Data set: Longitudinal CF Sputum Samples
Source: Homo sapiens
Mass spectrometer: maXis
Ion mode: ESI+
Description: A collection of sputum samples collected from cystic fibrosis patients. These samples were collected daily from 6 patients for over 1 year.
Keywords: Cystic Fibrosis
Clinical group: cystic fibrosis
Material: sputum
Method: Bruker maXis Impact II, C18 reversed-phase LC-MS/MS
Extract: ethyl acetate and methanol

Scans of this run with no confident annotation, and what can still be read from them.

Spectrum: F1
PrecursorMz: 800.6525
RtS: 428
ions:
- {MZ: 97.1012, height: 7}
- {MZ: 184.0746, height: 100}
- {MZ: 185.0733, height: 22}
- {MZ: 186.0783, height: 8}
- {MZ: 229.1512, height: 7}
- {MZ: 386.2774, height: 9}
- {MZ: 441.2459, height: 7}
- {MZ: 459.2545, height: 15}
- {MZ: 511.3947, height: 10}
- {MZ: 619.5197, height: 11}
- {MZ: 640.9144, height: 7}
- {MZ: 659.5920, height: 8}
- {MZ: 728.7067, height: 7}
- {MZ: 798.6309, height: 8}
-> A weak lead: PC O-38:2, C46H90NO7P, [M+H]+. A better scan would help confirm this.
Fragment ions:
- 97.1012 C7H13+

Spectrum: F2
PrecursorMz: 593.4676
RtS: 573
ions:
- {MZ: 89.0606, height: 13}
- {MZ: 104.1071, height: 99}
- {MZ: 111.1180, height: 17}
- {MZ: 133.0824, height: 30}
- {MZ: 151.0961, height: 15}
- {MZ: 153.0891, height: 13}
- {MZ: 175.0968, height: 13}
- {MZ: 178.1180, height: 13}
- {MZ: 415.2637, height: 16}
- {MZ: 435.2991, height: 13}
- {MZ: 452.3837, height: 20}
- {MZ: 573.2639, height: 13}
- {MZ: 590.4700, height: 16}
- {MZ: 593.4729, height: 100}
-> Low-mass fragments fit 151.0961 C6H15O4+, 104.1071 C5H14NO+.

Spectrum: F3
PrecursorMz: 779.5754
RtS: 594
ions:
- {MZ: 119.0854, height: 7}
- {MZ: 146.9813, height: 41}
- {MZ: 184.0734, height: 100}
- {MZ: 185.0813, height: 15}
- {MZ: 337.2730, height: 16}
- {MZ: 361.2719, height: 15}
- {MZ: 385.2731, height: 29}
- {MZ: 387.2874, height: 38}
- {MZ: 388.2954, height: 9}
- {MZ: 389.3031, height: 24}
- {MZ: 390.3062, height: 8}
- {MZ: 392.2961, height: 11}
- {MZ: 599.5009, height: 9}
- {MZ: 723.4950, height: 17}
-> Ion formula probably C45H81NO7P+.

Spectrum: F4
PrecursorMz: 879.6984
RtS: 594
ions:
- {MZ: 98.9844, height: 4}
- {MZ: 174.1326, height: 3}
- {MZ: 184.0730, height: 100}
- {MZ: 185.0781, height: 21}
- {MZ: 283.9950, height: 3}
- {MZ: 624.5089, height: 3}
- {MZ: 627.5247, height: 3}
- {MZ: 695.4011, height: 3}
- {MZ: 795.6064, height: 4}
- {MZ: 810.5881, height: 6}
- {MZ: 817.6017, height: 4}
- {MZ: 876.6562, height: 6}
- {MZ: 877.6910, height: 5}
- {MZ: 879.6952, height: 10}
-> A weak lead: PC O-44:5, C52H96NO7P, [M+H]+. What was isolated is the M+1 isotope of that ion.

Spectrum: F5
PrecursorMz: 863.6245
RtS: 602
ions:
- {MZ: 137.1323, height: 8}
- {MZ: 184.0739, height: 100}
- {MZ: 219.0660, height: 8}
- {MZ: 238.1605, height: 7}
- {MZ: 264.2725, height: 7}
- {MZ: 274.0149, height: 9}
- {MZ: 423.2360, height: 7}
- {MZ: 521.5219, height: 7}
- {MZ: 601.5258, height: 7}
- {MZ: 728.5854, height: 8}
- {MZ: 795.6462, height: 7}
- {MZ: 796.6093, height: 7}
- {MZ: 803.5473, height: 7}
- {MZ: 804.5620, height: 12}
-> Ion formula probably C49H88N2O8P+.
Fragment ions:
- 137.1323 C10H17+

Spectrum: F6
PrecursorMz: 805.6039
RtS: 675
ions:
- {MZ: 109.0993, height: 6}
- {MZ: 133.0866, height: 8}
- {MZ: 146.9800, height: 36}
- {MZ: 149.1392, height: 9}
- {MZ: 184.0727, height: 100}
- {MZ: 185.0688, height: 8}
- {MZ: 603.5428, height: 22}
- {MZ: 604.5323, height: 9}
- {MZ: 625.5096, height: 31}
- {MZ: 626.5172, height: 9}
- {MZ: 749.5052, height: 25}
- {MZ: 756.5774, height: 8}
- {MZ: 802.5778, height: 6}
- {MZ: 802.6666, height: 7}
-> Ion formula probably C43H86N2O9P+.
Fragment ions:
- 146.9800 C3HNO6+•
- 185.0688 C4H14N2O4P+

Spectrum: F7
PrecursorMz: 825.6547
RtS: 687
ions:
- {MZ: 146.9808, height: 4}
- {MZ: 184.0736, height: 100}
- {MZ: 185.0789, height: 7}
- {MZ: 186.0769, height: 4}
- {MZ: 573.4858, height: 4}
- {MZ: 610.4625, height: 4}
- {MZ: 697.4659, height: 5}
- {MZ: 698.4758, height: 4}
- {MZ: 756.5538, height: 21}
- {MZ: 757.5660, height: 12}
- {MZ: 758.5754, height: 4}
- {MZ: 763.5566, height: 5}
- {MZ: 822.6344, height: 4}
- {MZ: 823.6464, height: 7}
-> Probably PC O-40:4, C48H90NO7P, as [M+H]+. What was isolated is the M+1 isotope of that ion.

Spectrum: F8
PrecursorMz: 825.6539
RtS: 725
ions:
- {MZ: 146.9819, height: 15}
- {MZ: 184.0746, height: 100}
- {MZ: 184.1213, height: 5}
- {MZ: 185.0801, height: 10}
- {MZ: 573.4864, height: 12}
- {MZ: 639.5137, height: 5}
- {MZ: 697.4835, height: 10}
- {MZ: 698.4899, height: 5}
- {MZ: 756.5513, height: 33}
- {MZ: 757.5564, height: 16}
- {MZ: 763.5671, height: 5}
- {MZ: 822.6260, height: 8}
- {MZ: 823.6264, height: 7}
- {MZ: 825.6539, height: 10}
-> Probably PC O-40:4, C48H90NO7P, as [M+H]+. What was isolated is the M+1 isotope of that ion.

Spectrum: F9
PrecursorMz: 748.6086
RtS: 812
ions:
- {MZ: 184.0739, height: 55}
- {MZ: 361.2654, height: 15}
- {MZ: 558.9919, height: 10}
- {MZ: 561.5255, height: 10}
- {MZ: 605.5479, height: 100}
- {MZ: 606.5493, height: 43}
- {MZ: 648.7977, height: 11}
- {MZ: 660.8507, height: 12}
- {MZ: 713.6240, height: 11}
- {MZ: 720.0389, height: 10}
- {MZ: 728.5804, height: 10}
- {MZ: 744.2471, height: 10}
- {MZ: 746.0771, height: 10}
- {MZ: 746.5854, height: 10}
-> No confident match or formula.
